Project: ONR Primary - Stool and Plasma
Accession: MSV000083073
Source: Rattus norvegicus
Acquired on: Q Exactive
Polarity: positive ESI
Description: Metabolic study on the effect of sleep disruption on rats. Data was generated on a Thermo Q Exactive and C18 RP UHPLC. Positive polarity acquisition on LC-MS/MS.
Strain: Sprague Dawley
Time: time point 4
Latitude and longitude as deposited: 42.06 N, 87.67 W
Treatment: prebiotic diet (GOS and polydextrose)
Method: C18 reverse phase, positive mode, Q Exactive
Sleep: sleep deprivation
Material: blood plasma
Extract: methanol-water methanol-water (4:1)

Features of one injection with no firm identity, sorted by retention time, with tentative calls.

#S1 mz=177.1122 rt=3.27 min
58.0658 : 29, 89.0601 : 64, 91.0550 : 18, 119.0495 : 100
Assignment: Ion formula C8H17O4+; adduct and structure open. Much of the strong signal is not assigned to this ion.

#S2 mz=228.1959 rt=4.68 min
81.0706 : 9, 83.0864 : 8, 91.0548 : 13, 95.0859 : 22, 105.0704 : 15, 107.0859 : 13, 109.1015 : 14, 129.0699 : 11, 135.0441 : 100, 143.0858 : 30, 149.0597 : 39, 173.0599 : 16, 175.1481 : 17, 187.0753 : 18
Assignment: C13H26NO2+; most likely C13H22O2 as [M+NH4]+. No structure assigned. Much of the strong signal is not assigned to this ion.

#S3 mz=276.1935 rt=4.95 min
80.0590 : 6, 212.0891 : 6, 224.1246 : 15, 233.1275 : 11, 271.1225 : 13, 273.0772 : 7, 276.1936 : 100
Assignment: Ion formula C15H27NNaO2+; adduct and structure open. This ion alone may not settle the call.

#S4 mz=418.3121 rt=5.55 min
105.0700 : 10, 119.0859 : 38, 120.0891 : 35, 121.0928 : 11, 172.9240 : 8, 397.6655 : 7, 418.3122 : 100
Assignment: Small ions: 119.0859 C9H11+, 105.0700 C8H9+. Formula: undetermined. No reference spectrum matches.

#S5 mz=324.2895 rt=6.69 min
57.0706 : 88 C4H9+, 64.9780 : 9, 67.0549 : 21 C5H7+, 81.0704 : 61 C6H9+, 83.0862 : 8 C6H11+, 85.0655 : 8 C5H9O+, 95.0859 : 72 C7H11+, 99.1172 : 12 C7H15+, 109.1015 : 71 C8H13+, 123.1170 : 56 C9H15+, 137.1325 : 19 C10H17+, 151.1482 : 21 C11H19+, 307.2629 : 100 C20H35O2+ loss of NH3, 324.2891 : 15 precursor
Assignment: C20H38NO2+; most likely C20H34O2 as [M+NH4]+. No structure assigned. (p = 0.81)

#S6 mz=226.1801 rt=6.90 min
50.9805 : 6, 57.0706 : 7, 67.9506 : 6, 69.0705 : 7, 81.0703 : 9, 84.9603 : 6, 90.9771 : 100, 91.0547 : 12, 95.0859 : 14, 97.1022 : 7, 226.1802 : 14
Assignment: Best ion formula, uncertain: C13H24NO2+. Much of the strong signal is not assigned to this ion.

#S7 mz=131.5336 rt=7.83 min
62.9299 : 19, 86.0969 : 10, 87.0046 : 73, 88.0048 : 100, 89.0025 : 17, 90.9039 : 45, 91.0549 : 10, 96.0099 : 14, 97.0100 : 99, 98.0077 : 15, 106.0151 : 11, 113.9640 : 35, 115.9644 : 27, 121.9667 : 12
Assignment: Formula: undetermined. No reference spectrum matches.

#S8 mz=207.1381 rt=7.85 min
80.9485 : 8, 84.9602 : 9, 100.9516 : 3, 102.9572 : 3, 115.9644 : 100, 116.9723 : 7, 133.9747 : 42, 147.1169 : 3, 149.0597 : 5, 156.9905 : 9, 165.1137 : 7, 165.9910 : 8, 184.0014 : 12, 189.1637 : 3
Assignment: Best ion formula, uncertain: C13H19O2+. This ion alone may not settle the call. Much of the strong signal is not assigned to this ion.
